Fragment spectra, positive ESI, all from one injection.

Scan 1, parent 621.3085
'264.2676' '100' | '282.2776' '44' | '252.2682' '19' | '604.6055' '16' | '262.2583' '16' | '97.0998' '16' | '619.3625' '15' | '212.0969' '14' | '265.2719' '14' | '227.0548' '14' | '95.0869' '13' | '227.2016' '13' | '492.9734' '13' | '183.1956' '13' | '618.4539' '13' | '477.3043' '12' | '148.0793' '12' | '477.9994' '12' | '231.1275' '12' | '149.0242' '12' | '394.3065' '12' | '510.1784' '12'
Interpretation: By mass alone: 97.0998 C7H13+. No confident formula. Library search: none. RT = 10.0 min

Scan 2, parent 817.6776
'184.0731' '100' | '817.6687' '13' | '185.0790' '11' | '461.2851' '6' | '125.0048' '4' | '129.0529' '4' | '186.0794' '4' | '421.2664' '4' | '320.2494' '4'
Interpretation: Tentative composition C46H94N2O7P+. RT = 8.3 min

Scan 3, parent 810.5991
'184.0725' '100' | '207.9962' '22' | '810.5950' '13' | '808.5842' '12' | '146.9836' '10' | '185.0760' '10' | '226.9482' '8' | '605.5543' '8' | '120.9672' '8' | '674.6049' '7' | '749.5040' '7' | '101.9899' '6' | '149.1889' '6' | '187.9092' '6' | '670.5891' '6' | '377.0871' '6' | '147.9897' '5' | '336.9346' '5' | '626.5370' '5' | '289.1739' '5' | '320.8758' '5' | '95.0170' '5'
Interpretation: Probably PC 38:4, C46H84NO8P, as [M+H]+. RT = 13.2 min

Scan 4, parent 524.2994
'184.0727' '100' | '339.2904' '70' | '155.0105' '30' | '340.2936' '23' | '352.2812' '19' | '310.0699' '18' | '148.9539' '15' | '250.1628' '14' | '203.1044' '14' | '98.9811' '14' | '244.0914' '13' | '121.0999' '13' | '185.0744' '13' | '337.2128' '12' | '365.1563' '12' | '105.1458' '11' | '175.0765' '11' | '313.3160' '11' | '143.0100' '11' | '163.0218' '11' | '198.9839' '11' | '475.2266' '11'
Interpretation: A weak lead: LPS 18:1, C24H46NO9P, [M+H]+. RT = 6.9 min

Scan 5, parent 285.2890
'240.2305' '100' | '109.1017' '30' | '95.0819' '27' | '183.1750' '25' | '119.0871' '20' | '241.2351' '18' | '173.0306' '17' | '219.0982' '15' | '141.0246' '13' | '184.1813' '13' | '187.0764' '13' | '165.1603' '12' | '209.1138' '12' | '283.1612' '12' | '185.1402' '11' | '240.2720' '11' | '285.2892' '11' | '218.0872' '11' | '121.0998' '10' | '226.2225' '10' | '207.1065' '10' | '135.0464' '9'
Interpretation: Neutral losses: C2H7N to 240.2305. [M+H]+ of C17H36N2O; a weak lead is N-[3-(Dimethylamino)propyl]dodecanamide, CCCCCCCCCCCC(=O)NCCCN(C)C or something close to it. Much of the strong signal is not assigned to this ion. RT = 5.6 min

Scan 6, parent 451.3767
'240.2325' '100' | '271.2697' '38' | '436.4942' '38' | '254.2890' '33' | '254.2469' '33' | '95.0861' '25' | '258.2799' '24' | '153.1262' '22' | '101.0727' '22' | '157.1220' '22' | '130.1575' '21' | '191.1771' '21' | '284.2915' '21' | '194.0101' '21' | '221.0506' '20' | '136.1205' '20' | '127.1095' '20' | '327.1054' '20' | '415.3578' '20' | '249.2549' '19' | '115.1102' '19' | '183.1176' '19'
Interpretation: By mass alone: 95.0861 C7H11+. No confident formula. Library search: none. RT = 10.1 min

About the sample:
MS platform: maXis
Run type: medium control
Title: Bicarbonate and Pseudomonas 3D
Accession: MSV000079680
